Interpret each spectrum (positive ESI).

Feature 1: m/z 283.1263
- 56.049;27% C3H6N+
- 70.064;30%
- 96.043;14%
- 102.054;14%
- 107.042;15%
- 110.072;18%
- 117.057;16% C8H7N+•
- 133.107;14%
- 135.030;19%
- 140.012;12%
- 151.061;14% C5H11O5+
- 152.035;16% C7H6NO3+
- 152.057;22% C7H8N2O2+•
- 153.059;15%
- 154.083;100% C6H13NNaO2+
- 166.056;14%
- 170.041;30%
- 283.126;13% C11H20N2NaO5+ (precursor)
Likely Leu-Glu, CC(C)CC(N)C(=O)NC(CCC(=O)O)C(=O)O or a close isomer (C11H20N2O5, [M+Na]+). This ion alone may not settle the call. (p = 0.81). Retention time: 1.5 min.

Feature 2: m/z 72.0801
- 55.054;83% C4H7+ loss of NH3
- 56.049;34% C3H6N+ loss of CH4
- 57.057;100%
- 58.060;5%
- 72.080;40% C4H10N+ (precursor)
Ion C4H10N+, likely [M+H]+ of C4H9N; structure open. (p = 0.90). Retention time: 1.4 min.
Possible structures for C4H9N [M+H]+ (probability): Pyrrolidine, C1CCNC1 (32%); cyclopropyl(methanidyl)azanium, [CH2-][NH2+]C1CC1 (6%); methanidyl(prop-2-enyl)azanium, C=CC[NH2+][CH2-] (5%); 1-methanidylazetidin-1-ium, [CH2-][NH+]1CCC1 (5%); N-methylprop-1-en-2-amine, C=C(C)NC (4%); not listed (48%)

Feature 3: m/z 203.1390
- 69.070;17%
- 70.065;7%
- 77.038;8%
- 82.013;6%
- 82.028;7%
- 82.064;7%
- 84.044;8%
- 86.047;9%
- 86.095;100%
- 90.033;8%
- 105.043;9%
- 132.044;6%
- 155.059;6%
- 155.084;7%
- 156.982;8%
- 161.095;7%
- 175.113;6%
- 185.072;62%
Ion C9H19N2O3+, likely [M+H]+ of C9H18N2O3; structure open. Retention time: 1.6 min.

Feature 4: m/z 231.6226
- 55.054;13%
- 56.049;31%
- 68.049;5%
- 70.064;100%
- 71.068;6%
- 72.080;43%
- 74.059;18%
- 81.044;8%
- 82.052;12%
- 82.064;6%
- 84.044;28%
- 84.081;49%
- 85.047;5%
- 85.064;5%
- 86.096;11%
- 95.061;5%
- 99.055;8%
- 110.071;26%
No formula scored well. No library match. Retention time: 1.4 min.

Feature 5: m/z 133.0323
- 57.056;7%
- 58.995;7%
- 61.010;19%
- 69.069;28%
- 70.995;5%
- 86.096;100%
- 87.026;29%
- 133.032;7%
Mass differences fit CH2O2 to 87.026. Small ions: 69.069 C5H9+. No formula scored well. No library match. Retention time: 1.4 min.

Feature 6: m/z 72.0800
- 55.054;100% C4H7+ loss of NH3
- 56.049;35% C3H6N+ loss of CH4
- 56.058;5%
- 57.057;95%
- 72.081;49% C4H10N+ (precursor)
Ion C4H10N+, likely [M+H]+ of C4H9N; structure open. (p = 0.90). Retention time: 1.3 min.
Possible structures for C4H9N [M+H]+ (probability): Pyrrolidine, C1CCNC1 (32%); cyclopropyl(methanidyl)azanium, [CH2-][NH2+]C1CC1 (6%); methanidyl(prop-2-enyl)azanium, C=CC[NH2+][CH2-] (5%); 1-methanidylazetidin-1-ium, [CH2-][NH+]1CCC1 (5%); N-methylprop-1-en-2-amine, C=C(C)NC (4%); not listed (48%)

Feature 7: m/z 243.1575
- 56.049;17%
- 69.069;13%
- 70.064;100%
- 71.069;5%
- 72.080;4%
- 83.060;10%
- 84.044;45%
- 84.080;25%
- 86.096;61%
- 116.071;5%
Small ions: 86.096 C5H12N+, 84.080 C5H10N+, 70.064 C4H8N+, 69.069 C5H9+. No formula scored well. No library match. Retention time: 1.4 min.

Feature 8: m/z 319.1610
- 56.049;15% C3H6N+
- 74.059;9%
- 82.064;8%
- 83.060;7% C4H7N2+
- 84.044;44% C4H6NO+
- 89.071;100% C3H9N2O+
- 101.072;7% C4H9N2O+
- 110.060;6% C6H8NO+
- 120.045;9% C7H6NO+
- 120.067;16%
- 155.082;13% C7H11N2O2+
- 166.050;33% C8H8NO3+
- 172.108;9% C7H14N3O2+
- 183.077;25% C8H11N2O3+
- 200.103;22% C8H14N3O3+
- 213.087;17% C9H13N2O4+
- 230.113;16% C9H16N3O4+ loss of C3H7NO2
- 231.097;20% C9H15N2O5+ loss of C3H8N2O
[M+H]+ of C12H22N4O6; a weak lead is Ala-Gln-Thr, CC(N)C(=O)NC(CCC(N)=O)C(=O)NC(C(=O)O)C(C)O or something close to it. Likely class: Polypeptides. (p = 0.52). Retention time: 1.4 min.
Possible structures for C12H22N4O6 [M+H]+ (probability): Ala-Gln-Thr, CC(N)C(=O)NC(CCC(N)=O)C(=O)NC(C(=O)O)C(C)O (37%); not listed (63%)

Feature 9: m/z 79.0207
- 46.995;11% CH3S+ loss of CH4O
- 48.972;8%
- 61.012;6% C2H5S+ loss of H2O
- 62.989;19%
- 63.997;100%
- 79.021;35% C2H7OS+ (precursor)
Likely Dimethyl sulfoxide, C[S+](C)[O-] (C2H6OS, [M+H]+). (p = 0.78). Retention time: 1.5 min.
Possible structures for C2H6OS [M+H]+ (probability): Dimethyl sulfoxide, C[S+](C)[O-] (78%); not listed (22%)

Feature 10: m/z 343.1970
- 55.054;7% C4H7+
- 70.064;100% C4H8N+
- 72.080;21% C4H10N+
- 84.045;10% C4H6NO+
- 84.080;23% C5H10N+
- 86.097;16% C5H12N+
- 93.057;7%
- 97.029;10% C5H5O2+
- 101.071;12% C4H9N2O+
- 104.050;17% C7H6N+
- 130.051;8% C5H8NO3+
- 147.077;41% C5H11N2O3+
- 169.134;15% C9H17N2O+
- 197.128;22% C10H17N2O2+
- 211.145;10%
- 215.139;23% C10H19N2O3+
- 227.102;16% C10H15N2O4+
- 244.130;61% C10H18N3O4+ loss of C5H9NO
[M+H]+ of C15H26N4O5; a weak lead is Val-Pro-Gln, CC(C)C(N)C(=O)N1CCCC1C(=O)NC(CCC(N)=O)C(=O)O or something close to it. (p = 0.52). Retention time: 1.5 min.
Possible structures for C15H26N4O5 [M+H]+ (probability): Val-Pro-Gln, CC(C)C(N)C(=O)N1CCCC1C(=O)NC(CCC(N)=O)C(=O)O (38%); not listed (62%)

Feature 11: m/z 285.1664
- 55.053;8% C4H7+
- 70.065;52% C4H8N+
- 72.079;7%
- 82.064;8%
- 84.044;68% C4H6NO+
- 98.059;22% C5H8NO+
- 110.071;8% C5H8N3+
- 115.086;23% C5H11N2O+
- 155.082;12% C7H11N2O2+
- 181.097;58% C9H13N2O2+
- 208.108;19% C10H14N3O2+ loss of CH7N3O
- 209.093;100%
- 210.096;10%
- 226.119;14% C10H16N3O3+ loss of CH5N3
- 227.102;18% C8H13N5O3+•
- 251.114;28%
- 268.140;8% C11H18N5O3+ loss of NH3
- 285.169;19% C11H21N6O3+ (precursor)
Ion C11H21N6O3+, likely [M+H]+ of C11H20N6O3; structure open. Likely class: Carboxylic acids and derivatives. (p = 0.83). Retention time: 1.4 min.
Possible structures for C11H20N6O3 [M+H]+ (probability): N=C(N)NCCCC1NC(=O)C(CCC(N)=O)NC1=O (in silico) (14%); not listed (86%)

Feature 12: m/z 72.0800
- 53.038;4%
- 55.054;67% C4H7+ loss of NH3
- 56.049;24% C3H6N+ loss of CH4
- 56.057;4%
- 57.057;100%
- 72.080;35% C4H10N+ (precursor)
Ion C4H10N+, likely [M+H]+ of C4H9N; structure open. (p = 0.90). Retention time: 1.4 min.
Possible structures for C4H9N [M+H]+ (probability): Pyrrolidine, C1CCNC1 (32%); cyclopropyl(methanidyl)azanium, [CH2-][NH2+]C1CC1 (6%); methanidyl(prop-2-enyl)azanium, C=CC[NH2+][CH2-] (5%); 1-methanidylazetidin-1-ium, [CH2-][NH+]1CCC1 (5%); N-methylprop-1-en-2-amine, C=C(C)NC (4%); not listed (48%)

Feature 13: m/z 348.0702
- 56.050;8% C3H6N+
- 60.044;7% C2H6NO+
- 70.065;5% C4H8N+
- 72.080;11% C4H10N+
- 84.044;9% C4H6NO+
- 84.081;5% C5H10N+
- 86.096;44% C5H12N+
- 97.029;16% C5H5O2+
- 98.985;5%
- 102.056;8% C4H8NO2+
- 106.051;5%
- 119.035;9% C5H3N4+
- 129.104;7%
- 132.103;11%
- 135.030;6% C5H3N4O+
- 136.062;100% C5H6N5+
- 152.057;27% C5H6N5O+
- 155.082;6% C7H11N2O2+
Likely adenosine 5'-monophosphate, Nc1ncnc2c1ncn2C1OC(COP(=O)(O)O)C(O)C1O or a close isomer (C10H14N5O7P, [M+H]+). (p = 0.82). Retention time: 1.5 min.
Possible structures for C10H14N5O7P [M+H]+ (probability): adenosine 5'-monophosphate, Nc1ncnc2c1ncn2C1OC(COP(=O)(O)O)C(O)C1O (25%); 2'-Adenylic acid, Nc1ncnc2c1ncn2C1OC(CO)C(O)C1OP(=O)(O)O (10%); 3'-AMP, Nc1ncnc2c1ncn2C1OC(CO)C(OP(=O)(O)O)C1O (4%); Alpha-adenosine monophosphate, Nc1ncnc2ncn(C3OC(COP(=O)(O)O)C(O)C3O)c12 (3%); not listed (58%)

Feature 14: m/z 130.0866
- 56.049;15% C3H6N+ loss of C3H6O2
- 67.053;5%
- 70.065;7% C4H8N+ loss of C2H4O2
- 83.059;4%
- 84.080;100% C5H10N+ loss of CH2O2
- 85.084;5%
- 86.096;15% C5H12N+ loss of CO2
- 130.086;10% C6H12NO2+ (precursor)
Ion formula C6H12NO2+; adduct and structure open. A better scan would help confirm this. (p = 0.98). Retention time: 1.3 min.

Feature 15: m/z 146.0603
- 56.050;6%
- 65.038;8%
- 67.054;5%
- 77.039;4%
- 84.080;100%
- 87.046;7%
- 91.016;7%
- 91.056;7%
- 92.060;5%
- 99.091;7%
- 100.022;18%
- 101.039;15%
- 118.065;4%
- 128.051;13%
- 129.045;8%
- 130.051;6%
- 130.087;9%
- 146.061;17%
Ion formula C9H8NO+; adduct and structure open. A better scan would help confirm this. Much of the strong signal is not assigned to this ion. Retention time: 1.7 min.

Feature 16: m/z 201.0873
- 56.049;10% C3H6N+
- 84.044;100% C4H6NO+
- 90.055;29% C3H8NO2+
- 91.059;8%
- 130.067;5%
- 155.081;19% C7H11N2O2+ loss of CH2O2
Ion C8H13N2O4+, likely [M+H]+ of C8H12N2O4; structure open. A better scan would help confirm this. (p = 0.81). Retention time: 1.6 min.
Possible structures for C8H12N2O4 [M+H]+ (probability): 3-[(2S,5S)-5-methyl-3,6-dioxopiperazin-2-yl]propanoic acid, CC1NC(=O)C(CCC(=O)O)NC1=O (10%); not listed (90%)

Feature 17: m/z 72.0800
- 55.054;61% C4H7+ loss of NH3
- 56.049;26% C3H6N+ loss of CH4
- 57.057;100%
- 72.080;32% C4H10N+ (precursor)
Ion C4H10N+, likely [M+H]+ of C4H9N; structure open. (p = 0.90). Retention time: 1.3 min.
Possible structures for C4H9N [M+H]+ (probability): Pyrrolidine, C1CCNC1 (32%); cyclopropyl(methanidyl)azanium, [CH2-][NH2+]C1CC1 (6%); methanidyl(prop-2-enyl)azanium, C=CC[NH2+][CH2-] (5%); 1-methanidylazetidin-1-ium, [CH2-][NH+]1CCC1 (5%); N-methylprop-1-en-2-amine, C=C(C)NC (4%); not listed (48%)

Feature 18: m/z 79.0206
- 46.993;10%
- 47.010;4%
- 48.973;5% HOS+ loss of C2H6
- 62.018;13%
- 62.989;7% CH3OS+ loss of CH4
- 63.997;100%
- 79.021;37% C2H7OS+ (precursor)
Likely Dimethyl sulfoxide, C[S+](C)[O-] (C2H6OS, [M+H]+). (p = 0.78). Retention time: 1.5 min.
Possible structures for C2H6OS [M+H]+ (probability): Dimethyl sulfoxide, C[S+](C)[O-] (78%); not listed (22%)

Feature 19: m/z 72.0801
- 55.055;23% C4H7+ loss of NH3
- 56.049;40% C3H6N+ loss of CH4
- 57.057;100%
- 72.081;27% C4H10N+ (precursor)
Ion C4H10N+, likely [M+H]+ of C4H9N; structure open. (p = 0.88). Retention time: 1.6 min.
Possible structures for C4H9N [M+H]+ (probability): Pyrrolidine, C1CCNC1 (32%); cyclopropyl(methanidyl)azanium, [CH2-][NH2+]C1CC1 (6%); methanidyl(prop-2-enyl)azanium, C=CC[NH2+][CH2-] (5%); 1-methanidylazetidin-1-ium, [CH2-][NH+]1CCC1 (5%); N-methylprop-1-en-2-amine, C=C(C)NC (4%); not listed (48%)

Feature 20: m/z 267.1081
- 56.049;7% C3H6N+
- 74.059;8% C3H8NO+
- 81.044;14% C4H5N2+
- 82.052;20%
- 83.060;16% C4H7N2+
- 84.045;27% C4H6NO+
- 84.080;13% C5H10N+
- 93.045;20% C5H5N2+
- 110.071;100% C5H8N3+
- 156.078;21% C6H10N3O2+
- 166.061;10% C7H8N3O2+
- 176.081;25% C9H10N3O+ loss of C2H5NO3
- 194.092;8% C9H12N3O2+ loss of C2H3NO2
- 204.079;7%
- 221.104;23% C10H13N4O2+ loss of CH2O2
- 222.107;7%
- 249.099;16% C11H13N4O3+ loss of H2O
- 267.109;17% C11H15N4O4+ (precursor)
[M+H]+ of C11H14N4O4; a weak lead is O=C1CCC(C(=O)NC(Cc2cnc[nH]2)C(=O)O)N1 or something close to it. Likely class: Carboxylic acids and derivatives. (p = 0.59). Retention time: 1.3 min.
Possible structures for C11H14N4O4 [M+H]+ (probability): O=C1CCC(C(=O)NC(Cc2cnc[nH]2)C(=O)O)N1 (59%); not listed (41%)

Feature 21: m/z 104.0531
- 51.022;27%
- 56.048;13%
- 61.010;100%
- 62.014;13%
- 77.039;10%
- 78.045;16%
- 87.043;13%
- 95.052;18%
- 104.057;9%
Ion formula C4H10NS+; adduct and structure open. A better scan would help confirm this. Retention time: 1.4 min.

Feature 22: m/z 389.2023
- 82.065;8% C5H8N+
- 84.044;100% C4H6NO+
- 84.079;20%
- 86.096;80% C5H12N+
- 129.064;11%
- 129.102;21% C6H13N2O+
- 130.050;26% C5H8NO3+
- 132.103;49% C6H14NO2+
- 142.049;11% C6H8NO3+
- 147.078;33%
- 149.024;15% C8H5O3+
- 215.140;20% C10H19N2O3+
- 240.094;12%
- 241.082;19% C10H13N2O5+
- 242.087;13%
- 244.134;11% C15H18NO2+
- 258.109;22% C10H16N3O5+
- 261.145;13% C11H21N2O5+
Ion C16H29N4O7+, likely [M+H]+ of C16H28N4O7; structure open. (p = 0.83). Retention time: 1.6 min.
Possible structures for C16H28N4O7 [M+H]+ (probability): Leu-Glu-Gln, CC(C)CC(N)C(=O)NC(CCC(=O)O)C(=O)NC(CCC(N)=O)C(=O)O (6%); Glu-Gln-Leu, CC(C)CC(NC(=O)C(CCC(N)=O)NC(=O)C(N)CCC(=O)O)C(=O)O (6%); Gln-Leu-Glu, CC(C)CC(NC(=O)C(N)CCC(N)=O)C(=O)NC(CCC(=O)O)C(=O)O (6%); Ile-Glu-Gln, CCC(C)C(N)C(=O)NC(CCC(=O)O)C(=O)NC(CCC(N)=O)C(=O)O (5%); CCC(C)C(NC(=O)CCC(N)C(=O)NC(CCC(N)=O)C(=O)O)C(=O)O (in silico) (4%); not listed (73%)

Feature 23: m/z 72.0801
- 55.054;85% C4H7+ loss of NH3
- 56.049;43% C3H6N+ loss of CH4
- 57.057;100%
- 58.060;7%
- 72.080;41% C4H10N+ (precursor)
Ion C4H10N+, likely [M+H]+ of C4H9N; structure open. (p = 0.90). Retention time: 1.3 min.
Possible structures for C4H9N [M+H]+ (probability): Pyrrolidine, C1CCNC1 (32%); cyclopropyl(methanidyl)azanium, [CH2-][NH2+]C1CC1 (6%); methanidyl(prop-2-enyl)azanium, C=CC[NH2+][CH2-] (5%); 1-methanidylazetidin-1-ium, [CH2-][NH+]1CCC1 (5%); N-methylprop-1-en-2-amine, C=C(C)NC (4%); not listed (48%)

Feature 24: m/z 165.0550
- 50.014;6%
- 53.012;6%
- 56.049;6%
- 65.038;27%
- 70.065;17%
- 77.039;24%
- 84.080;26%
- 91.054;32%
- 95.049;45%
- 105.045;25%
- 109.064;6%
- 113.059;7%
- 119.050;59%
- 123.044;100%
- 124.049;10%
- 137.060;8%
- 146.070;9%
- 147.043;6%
Mass differences fit C2H2O to 123.044, CH2O2 to 119.050, C2H2O3 to 91.054. Small ions: 137.060 C8H9O2+, 123.044 C7H7O2+, 105.045 C6H5N2+, 91.054 C7H7+, 77.039 C6H5+, 65.038 C5H5+. No formula scored well. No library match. Retention time: 1.4 min.

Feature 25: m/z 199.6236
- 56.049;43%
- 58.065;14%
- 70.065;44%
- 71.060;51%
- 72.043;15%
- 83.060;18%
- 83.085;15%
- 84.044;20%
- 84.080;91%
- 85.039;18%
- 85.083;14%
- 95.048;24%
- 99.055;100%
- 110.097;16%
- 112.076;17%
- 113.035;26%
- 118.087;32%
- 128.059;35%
No formula scored well. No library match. Retention time: 1.3 min.

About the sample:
Species: Pseudomonas aeruginosa
Mass spectrometer: timsTOF Pro
Sample metadata: time: grown to OD600 about 2; medium: LB medium; method: reversed-phase C18 LC-MS, ESI positive, timsTOF Pro; extract: methanol; material: bacterial cell pellet; strain: isolate ZG316717
Project: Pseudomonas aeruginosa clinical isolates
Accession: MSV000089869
